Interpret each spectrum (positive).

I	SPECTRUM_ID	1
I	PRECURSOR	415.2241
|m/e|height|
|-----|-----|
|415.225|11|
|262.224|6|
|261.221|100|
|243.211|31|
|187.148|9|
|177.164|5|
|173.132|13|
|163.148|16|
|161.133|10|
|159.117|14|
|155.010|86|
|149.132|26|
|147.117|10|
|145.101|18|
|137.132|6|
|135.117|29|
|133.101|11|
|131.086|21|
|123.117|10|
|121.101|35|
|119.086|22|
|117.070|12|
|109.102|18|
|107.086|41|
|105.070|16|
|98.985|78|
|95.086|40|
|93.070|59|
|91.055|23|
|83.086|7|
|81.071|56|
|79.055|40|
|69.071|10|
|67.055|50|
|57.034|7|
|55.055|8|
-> Ranked ion formulas (unconfirmed): C21H36O6P+ 0.60; C26H32NaO3+ 0.10. Top candidate: [M+H]+ of C21H35O6P. Assuming C21H36O6P+: main product ions: 261.221 C18H29O+, 243.211 C18H27+, 187.148 C14H19+, 177.164 C13H21+, 173.132 C13H17+, 163.148 C12H19+, 161.133 C12H17+, 159.117 C12H15+, 155.010 C3H8O5P+, 149.132 C11H17+, 147.117 C11H15+, 145.101 C11H13+, 137.132 C10H17+, 135.117 C10H15+, 133.101 C10H13+, 131.086 C10H11+, 123.117 C9H15+, 121.101 C9H13+, 119.086 C9H11+, 117.070 C9H9+, 109.102 C8H13+, 107.086 C8H11+, 105.070 C8H9+, 98.985 H4O4P+, 95.086 C7H11+, 93.070 C7H9+, 91.055 C7H7+, 83.086 C6H11+, 81.071 C6H9+, 79.055 C6H7+, 69.071 C5H9+, 67.055 C5H7+, 57.034 C3H5O+, 55.055 C4H7+. Collision energy 27.5.

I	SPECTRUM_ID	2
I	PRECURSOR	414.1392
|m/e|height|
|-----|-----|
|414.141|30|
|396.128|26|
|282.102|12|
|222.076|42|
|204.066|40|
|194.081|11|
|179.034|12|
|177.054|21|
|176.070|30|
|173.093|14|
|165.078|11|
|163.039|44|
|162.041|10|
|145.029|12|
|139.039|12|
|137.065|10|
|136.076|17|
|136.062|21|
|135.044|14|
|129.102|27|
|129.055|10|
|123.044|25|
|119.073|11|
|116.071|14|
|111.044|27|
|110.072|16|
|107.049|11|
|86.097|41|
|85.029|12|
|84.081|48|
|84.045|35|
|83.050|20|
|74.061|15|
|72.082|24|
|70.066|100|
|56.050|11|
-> Ion formula probably C18H24NO10+. Estimated probability 0.60. Collision energy 27.5.
Peak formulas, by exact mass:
  56.050 = C3H6N+
  70.066 = C4H8N+
  72.082 = C4H10N+
  74.061 = C3H8NO+
  83.050 = C5H7O+
  84.045 = C4H6NO+
  84.081 = C5H10N+
  85.029 = C4H5O2+
  86.097 = C5H12N+
  107.049 = C7H7O+
  111.044 = C6H7O2+
  116.071 = C5H10NO2+
  119.073 = C8H9N+•
  123.044 = C7H7O2+
  129.055 = C6H9O3+
  135.044 = C8H7O2+
  136.076 = C8H10NO+
  139.039 = C7H7O3+
  145.029 = C9H5O2+
  162.041 = C5H8NO5+
  163.039 = C9H7O3+
  165.078 = C9H11NO2+•
  176.070 = C10H10NO2+
  177.054 = C10H9O3+
  179.034 = C9H7O4+
  194.081 = C10H12NO3+
  204.066 = C11H10NO3+
  222.076 = C11H12NO4+
  396.128 = C18H22NO9+ (H2O lost)
  414.141 = C18H24NO10+ precursor

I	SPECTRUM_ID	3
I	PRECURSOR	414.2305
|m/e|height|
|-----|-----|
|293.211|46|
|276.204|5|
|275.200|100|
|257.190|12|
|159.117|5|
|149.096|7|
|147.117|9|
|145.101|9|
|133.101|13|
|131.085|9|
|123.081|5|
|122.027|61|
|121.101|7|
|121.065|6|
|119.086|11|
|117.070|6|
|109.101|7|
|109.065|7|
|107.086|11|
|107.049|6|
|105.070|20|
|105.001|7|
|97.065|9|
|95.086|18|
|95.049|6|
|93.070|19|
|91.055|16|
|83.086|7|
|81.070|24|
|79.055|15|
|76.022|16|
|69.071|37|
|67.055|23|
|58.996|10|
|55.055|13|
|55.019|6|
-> Ion C21H36NO5S+, likely [M+H]+ of C21H35NO5S; structure open. Estimated probability 0.71. Collision energy 27.5.
Peak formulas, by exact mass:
  55.019 = C3H3O+
  55.055 = C4H7+
  58.996 = C2H3S+
  67.055 = C5H7+
  69.071 = C5H9+
  76.022 = C2H6NS+
  79.055 = C6H7+
  81.070 = C6H9+
  83.086 = C6H11+
  91.055 = C7H7+
  93.070 = C7H9+
  95.049 = C6H7O+
  95.086 = C7H11+
  97.065 = C6H9O+
  105.001 = C3H5O2S+
  105.070 = C8H9+
  107.049 = C7H7O+
  107.086 = C8H11+
  109.065 = C7H9O+
  109.101 = C8H13+
  117.070 = C9H9+
  119.086 = C9H11+
  121.065 = C8H9O+
  121.101 = C9H13+
  122.027 = C3H8NO2S+
  123.081 = C8H11O+
  131.085 = C10H11+
  133.101 = C10H13+
  145.101 = C11H13+
  147.117 = C11H15+
  149.096 = C10H13O+
  159.117 = C12H15+
  257.190 = C18H25O+
  275.200 = C18H27O2+
  293.211 = C18H29O3+

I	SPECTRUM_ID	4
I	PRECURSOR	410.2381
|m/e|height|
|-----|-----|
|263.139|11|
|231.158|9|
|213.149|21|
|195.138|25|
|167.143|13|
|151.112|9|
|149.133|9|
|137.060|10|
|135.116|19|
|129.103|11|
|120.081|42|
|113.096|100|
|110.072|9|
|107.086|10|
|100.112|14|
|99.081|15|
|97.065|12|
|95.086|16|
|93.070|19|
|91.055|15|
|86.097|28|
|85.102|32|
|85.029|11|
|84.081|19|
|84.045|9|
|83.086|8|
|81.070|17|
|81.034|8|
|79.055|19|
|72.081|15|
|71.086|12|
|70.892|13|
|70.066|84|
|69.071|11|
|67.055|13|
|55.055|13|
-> Fragments with one fitting formula: 167.143 C11H19O+, 151.112 C10H15O+, 149.133 C11H17+, 137.060 C8H9O2+, 129.103 C6H13N2O+, 120.081 C8H10N+, 113.096 C7H13O+, 110.072 C5H8N3+, 100.112 C6H14N+, 99.081 C6H11O+, 97.065 C6H9O+, 95.086 C7H11+, 93.070 C7H9+, 91.055 C7H7+, 85.102 C6H13+, 84.081 C5H10N+, 81.070 C6H9+, 81.034 C5H5O+, 79.055 C6H7+, 71.086 C5H11+. Collision energy 27.5.

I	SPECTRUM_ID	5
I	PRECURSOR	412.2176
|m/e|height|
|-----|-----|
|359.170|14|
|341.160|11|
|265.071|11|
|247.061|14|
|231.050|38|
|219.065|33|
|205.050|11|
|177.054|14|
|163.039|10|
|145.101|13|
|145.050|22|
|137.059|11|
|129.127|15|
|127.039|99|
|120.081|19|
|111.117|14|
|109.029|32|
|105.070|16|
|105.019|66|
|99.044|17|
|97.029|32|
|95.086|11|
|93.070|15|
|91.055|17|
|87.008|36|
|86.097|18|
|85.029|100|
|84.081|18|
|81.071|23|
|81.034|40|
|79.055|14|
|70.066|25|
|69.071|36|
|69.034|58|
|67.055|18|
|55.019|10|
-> Ion formula probably C17H34NO10+. Estimated probability 0.85. Collision energy 27.5.
Peak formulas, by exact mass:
  55.019 = C3H3O+
  67.055 = C5H7+
  69.034 = C4H5O+
  69.071 = C5H9+
  79.055 = C6H7+
  81.034 = C5H5O+
  81.071 = C6H9+
  85.029 = C4H5O2+
  87.008 = C3H3O3+
  91.055 = C7H7+
  93.070 = C7H9+
  95.086 = C7H11+
  97.029 = C5H5O2+
  99.044 = C5H7O2+
  105.019 = C3H5O4+
  105.070 = C8H9+
  109.029 = C6H5O2+
  111.117 = C8H15+
  127.039 = C6H7O3+
  129.127 = C8H17O+
  137.059 = C8H9O2+
  145.050 = C6H9O4+
  145.101 = C11H13+
  163.039 = C9H7O3+
  177.054 = C10H9O3+
  205.050 = C11H9O4+
  219.065 = C12H11O4+
  341.160 = C17H25O7+ (H9NO3 lost)
  359.170 = C17H27O8+ (2 H2O + NH3 lost)

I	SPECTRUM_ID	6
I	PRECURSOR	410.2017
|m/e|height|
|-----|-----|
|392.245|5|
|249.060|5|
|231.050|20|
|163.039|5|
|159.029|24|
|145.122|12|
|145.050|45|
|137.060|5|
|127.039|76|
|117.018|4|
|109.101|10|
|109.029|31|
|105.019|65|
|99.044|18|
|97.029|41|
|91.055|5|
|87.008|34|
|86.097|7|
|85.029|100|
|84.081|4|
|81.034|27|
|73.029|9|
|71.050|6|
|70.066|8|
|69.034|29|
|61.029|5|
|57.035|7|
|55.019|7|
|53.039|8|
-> Ion C17H32NO10+, likely [M+NH4]+ of C17H28O10; structure open. Estimated probability 0.88. Collision energy 27.5.
Peak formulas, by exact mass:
  53.039 = C4H5+
  55.019 = C3H3O+
  57.035 = C3H5O+
  61.029 = C2H5O2+
  69.034 = C4H5O+
  71.050 = C4H7O+
  73.029 = C3H5O2+
  81.034 = C5H5O+
  85.029 = C4H5O2+
  87.008 = C3H3O3+
  91.055 = C7H7+
  97.029 = C5H5O2+
  99.044 = C5H7O2+
  105.019 = C3H5O4+
  109.029 = C6H5O2+
  109.101 = C8H13+
  117.018 = C4H5O4+
  127.039 = C6H7O3+
  137.060 = C8H9O2+
  145.050 = C6H9O4+
  145.122 = C8H17O2+
  159.029 = C6H7O5+
  163.039 = C9H7O3+
  249.060 = C9H13O8+
Ranked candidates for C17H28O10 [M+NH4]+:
  CCCCCCCC(=O)OC1OC(COC(=O)CC(=O)O)C(O)C(O)C1O (in silico): 0.19
  none of these: 0.81

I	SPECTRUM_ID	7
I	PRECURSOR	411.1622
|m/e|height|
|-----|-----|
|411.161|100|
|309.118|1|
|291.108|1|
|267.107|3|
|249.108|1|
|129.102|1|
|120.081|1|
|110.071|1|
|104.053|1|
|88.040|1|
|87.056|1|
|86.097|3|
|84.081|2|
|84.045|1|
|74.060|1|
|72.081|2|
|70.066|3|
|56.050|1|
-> Mass differences fit C12H20O10 to 87.056. Fragments with one fitting formula: 129.102 C6H13N2O+, 120.081 C8H10N+, 110.071 C5H8N3+, 88.040 C3H6NO2+, 87.056 C3H7N2O+, 86.097 C5H12N+, 84.045 C4H6NO+, 74.060 C3H8NO+, 72.081 C4H10N+. Collision energy 27.5.

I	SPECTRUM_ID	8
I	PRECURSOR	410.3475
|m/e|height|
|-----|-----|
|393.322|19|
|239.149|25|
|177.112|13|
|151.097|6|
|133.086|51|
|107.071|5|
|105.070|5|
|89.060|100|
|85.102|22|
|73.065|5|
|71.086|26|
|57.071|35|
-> [M+NH4]+ of C21H44O6; a weak lead is 2-[2-[2-[2-(2-undecoxyethoxy)ethoxy]ethoxy]ethoxy]ethanol, CCCCCCCCCCCOCCOCCOCCOCCOCCO or something close to it. Likely class: Organooxygen compounds. Estimated probability 0.56. Collision energy 27.5.
Peak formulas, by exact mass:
  57.071 = C4H9+
  71.086 = C5H11+
  73.065 = C4H9O+
  85.102 = C6H13+
  105.070 = C8H9+
  107.071 = C4H11O3+
  151.097 = C6H15O4+
  239.149 = C10H23O6+
  393.322 = C21H45O6+ (NH3 lost)
Ranked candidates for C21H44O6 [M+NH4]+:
  2-[2-[2-[2-(2-undecoxyethoxy)ethoxy]ethoxy]ethoxy]ethanol, CCCCCCCCCCCOCCOCCOCCOCCOCCO: 0.56
  CC(C)CCCCCCCCOCCOCCOCCOCCOCCO: 0.06
  CCCCCCCC(C)CCOCCOCCOCCOCCOCCO: 0.05
  CCC(C)CCCCCCCOCCOCCOCCOCCOCCO: 0.05
  none of these: 0.28

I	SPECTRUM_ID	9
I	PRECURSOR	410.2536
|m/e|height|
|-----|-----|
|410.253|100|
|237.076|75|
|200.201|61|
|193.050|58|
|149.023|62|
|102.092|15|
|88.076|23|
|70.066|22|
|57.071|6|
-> Ion C22H36NO6+, likely [M+H]+ of C22H35NO6; structure open. Estimated probability 0.74. Collision energy 27.5.
Peak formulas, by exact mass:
  57.071 = C4H9+
  70.066 = C4H8N+
  88.076 = C4H10NO+
  102.092 = C5H12NO+
  149.023 = C8H5O3+
  193.050 = C10H9O4+
  200.201 = C12H26NO+
  237.076 = C12H13O5+
  410.253 = C22H36NO6+ precursor
Ranked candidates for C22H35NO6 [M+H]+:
  CCCCCCCCN(CCO)CCOC(=O)c1ccc(C(=O)OCCO)cc1 (in silico): 0.16
  none of these: 0.84

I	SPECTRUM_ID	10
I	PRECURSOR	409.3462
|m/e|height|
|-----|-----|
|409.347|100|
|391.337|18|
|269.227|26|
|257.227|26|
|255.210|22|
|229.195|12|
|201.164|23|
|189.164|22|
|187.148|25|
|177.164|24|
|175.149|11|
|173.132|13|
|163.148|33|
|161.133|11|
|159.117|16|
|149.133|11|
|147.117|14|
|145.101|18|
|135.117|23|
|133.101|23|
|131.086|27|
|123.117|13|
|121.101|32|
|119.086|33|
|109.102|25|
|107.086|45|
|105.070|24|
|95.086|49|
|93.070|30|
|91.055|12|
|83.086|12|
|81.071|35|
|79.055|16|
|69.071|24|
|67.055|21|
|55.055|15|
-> Mass differences fit H2O to 391.337. Fragments with one fitting formula: 173.132 C13H17+, 163.148 C12H19+, 161.133 C12H17+, 159.117 C12H15+, 149.133 C11H17+, 147.117 C11H15+, 145.101 C11H13+, 135.117 C10H15+, 133.101 C10H13+, 131.086 C10H11+, 123.117 C9H15+, 121.101 C9H13+, 119.086 C9H11+, 109.102 C8H13+, 107.086 C8H11+, 105.070 C8H9+, 95.086 C7H11+, 93.070 C7H9+. Collision energy 27.5.

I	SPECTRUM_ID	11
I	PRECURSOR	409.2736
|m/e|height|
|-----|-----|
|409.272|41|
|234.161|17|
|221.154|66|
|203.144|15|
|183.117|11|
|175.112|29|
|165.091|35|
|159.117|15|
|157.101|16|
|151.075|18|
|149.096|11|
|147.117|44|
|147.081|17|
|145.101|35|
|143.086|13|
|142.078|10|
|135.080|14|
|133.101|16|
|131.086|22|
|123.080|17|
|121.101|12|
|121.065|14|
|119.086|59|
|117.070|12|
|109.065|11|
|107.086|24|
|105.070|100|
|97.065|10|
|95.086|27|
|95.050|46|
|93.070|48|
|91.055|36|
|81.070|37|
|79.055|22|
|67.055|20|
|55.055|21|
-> Ion C27H37O3+, likely [M+H]+ of C27H36O3; structure open. Likely class: Prenol lipids. Estimated probability 0.81. Collision energy 27.5.
Peak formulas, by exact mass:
  55.055 = C4H7+
  67.055 = C5H7+
  79.055 = C6H7+
  81.070 = C6H9+
  91.055 = C7H7+
  93.070 = C7H9+
  95.050 = C6H7O+
  95.086 = C7H11+
  97.065 = C6H9O+
  105.070 = C8H9+
  107.086 = C8H11+
  109.065 = C7H9O+
  117.070 = C9H9+
  119.086 = C9H11+
  121.065 = C8H9O+
  121.101 = C9H13+
  123.080 = C8H11O+
  131.086 = C10H11+
  133.101 = C10H13+
  135.080 = C9H11O+
  142.078 = C11H10+•
  143.086 = C11H11+
  145.101 = C11H13+
  147.081 = C10H11O+
  147.117 = C11H15+
  149.096 = C10H13O+
  151.075 = C9H11O2+
  157.101 = C12H13+
  159.117 = C12H15+
  165.091 = C10H13O2+
  175.112 = C12H15O+
  183.117 = C14H15+
  203.144 = C14H19O+
  221.154 = C14H21O2+
  234.161 = C15H22O2+•
  409.272 = C27H37O3+ precursor
Ranked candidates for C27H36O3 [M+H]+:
  Apo-10'-violaxanthal, CC(C=CC=O)=CC=CC=C(C)C=CC=C(C)C=CC12OC1(C)CC(O)CC2(C)C: 0.23
  CC(C=CC=O)=CC=CC=C(C)C=CC=C(C)C1C=C2C(C)(C)CC(O)CC2(C)O1 (in silico): 0.05
  CC(=O)CCCC(C)(C)C(=O)C=CC(C)=CC=CC(C)=CC=CC=C(C)C=CC=O: 0.03
  none of these: 0.69

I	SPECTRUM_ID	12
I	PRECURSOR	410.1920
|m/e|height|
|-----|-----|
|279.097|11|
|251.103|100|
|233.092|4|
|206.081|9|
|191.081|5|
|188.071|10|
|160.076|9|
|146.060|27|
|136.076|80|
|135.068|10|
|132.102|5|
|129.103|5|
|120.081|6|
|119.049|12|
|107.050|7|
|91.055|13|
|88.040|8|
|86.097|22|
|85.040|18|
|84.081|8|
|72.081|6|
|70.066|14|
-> [M+H]+ of C19H27N3O7; a weak lead is Asp-Tyr-Ile, CCC(C)C(NC(=O)C(Cc1ccc(O)cc1)NC(=O)C(N)CC(=O)O)C(=O)O or something close to it. Likely class: Polypeptides. Estimated probability 0.52. Collision energy 27.5.
Peak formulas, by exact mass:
  70.066 = C4H8N+
  72.081 = C4H10N+
  84.081 = C5H10N+
  85.040 = C3H5N2O+
  86.097 = C5H12N+
  88.040 = C3H6NO2+
  91.055 = C7H7+
  107.050 = C7H7O+
  119.049 = C8H7O+
  120.081 = C8H10N+
  129.103 = C6H13N2O+
  132.102 = C6H14NO2+
  136.076 = C8H10NO+
  146.060 = C9H8NO+
  160.076 = C10H10NO+
  188.071 = C11H10NO2+
  191.081 = C10H11N2O2+
  206.081 = C11H12NO3+
  233.092 = C12H13N2O3+
  251.103 = C12H15N2O4+
  279.097 = C13H15N2O5+
Ranked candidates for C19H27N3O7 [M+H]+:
  Asp-Tyr-Leu, CC(C)CC(NC(=O)C(Cc1ccc(O)cc1)NC(=O)C(N)CC(=O)O)C(=O)O: 0.27
  Asp-Tyr-Ile, CCC(C)C(NC(=O)C(Cc1ccc(O)cc1)NC(=O)C(N)CC(=O)O)C(=O)O: 0.17
  none of these: 0.56

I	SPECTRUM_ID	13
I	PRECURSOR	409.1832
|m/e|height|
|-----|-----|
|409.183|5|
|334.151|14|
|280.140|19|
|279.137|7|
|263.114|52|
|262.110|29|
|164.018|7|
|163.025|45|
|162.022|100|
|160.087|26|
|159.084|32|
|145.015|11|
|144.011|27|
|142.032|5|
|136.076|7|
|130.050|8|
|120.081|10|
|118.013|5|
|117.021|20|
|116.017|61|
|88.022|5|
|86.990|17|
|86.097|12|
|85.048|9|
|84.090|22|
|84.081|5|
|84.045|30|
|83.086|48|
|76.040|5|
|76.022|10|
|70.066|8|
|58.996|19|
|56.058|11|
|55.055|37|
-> Mass differences fit C2H5NO2 to 334.151, C5H7NO3 to 280.140. Fragments with one fitting formula: 160.087 C9H10N3+, 136.076 C8H10NO+, 130.050 C5H8NO3+, 120.081 C8H10N+. Collision energy 27.5.

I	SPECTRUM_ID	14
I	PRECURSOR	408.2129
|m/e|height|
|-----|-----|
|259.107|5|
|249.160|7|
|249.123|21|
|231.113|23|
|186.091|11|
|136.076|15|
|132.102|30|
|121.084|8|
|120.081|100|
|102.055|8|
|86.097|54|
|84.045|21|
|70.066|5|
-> [M+H]+ of C20H29N3O6; a weak lead is Glu-Ile-Phe, CCC(C)C(NC(=O)C(N)CCC(=O)O)C(=O)NC(Cc1ccccc1)C(=O)O or something close to it. Likely class: Polypeptides. Estimated probability 0.52. Collision energy 27.5.
Peak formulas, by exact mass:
  70.066 = C4H8N+
  84.045 = C4H6NO+
  86.097 = C5H12N+
  102.055 = C4H8NO2+
  120.081 = C8H10N+
  132.102 = C6H14NO2+
  136.076 = C8H10NO+
  186.091 = C12H12NO+
  231.113 = C13H15N2O2+
  249.123 = C13H17N2O3+
  249.160 = C14H21N2O2+
  259.107 = C14H15N2O3+
Ranked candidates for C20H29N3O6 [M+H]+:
  Glu-Phe-Ile, CCC(C)C(NC(=O)C(Cc1ccccc1)NC(=O)C(N)CCC(=O)O)C(=O)O: 0.10
  Glu-Ile-Phe, CCC(C)C(NC(=O)C(N)CCC(=O)O)C(=O)NC(Cc1ccccc1)C(=O)O: 0.07
  none of these: 0.83

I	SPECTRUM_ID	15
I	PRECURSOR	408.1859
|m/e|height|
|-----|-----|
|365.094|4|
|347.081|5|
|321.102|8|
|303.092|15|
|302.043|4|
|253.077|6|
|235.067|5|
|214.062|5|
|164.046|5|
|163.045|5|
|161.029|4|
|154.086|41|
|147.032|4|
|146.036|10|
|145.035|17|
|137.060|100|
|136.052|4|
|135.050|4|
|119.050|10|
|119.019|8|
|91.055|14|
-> Ion formula probably C17H30NO10+. Estimated probability 0.53. Collision energy 27.5.
Peak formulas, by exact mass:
  91.055 = C7H7+
  119.050 = C8H7O+
  137.060 = C8H9O2+
  154.086 = C8H12NO2+

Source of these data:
Organism listed for the study: Portulaca oleracea
Instrument: Q Exactive
Study: Reference metabolome of Portulaca oleracea, several tissues, redundant spectra removed
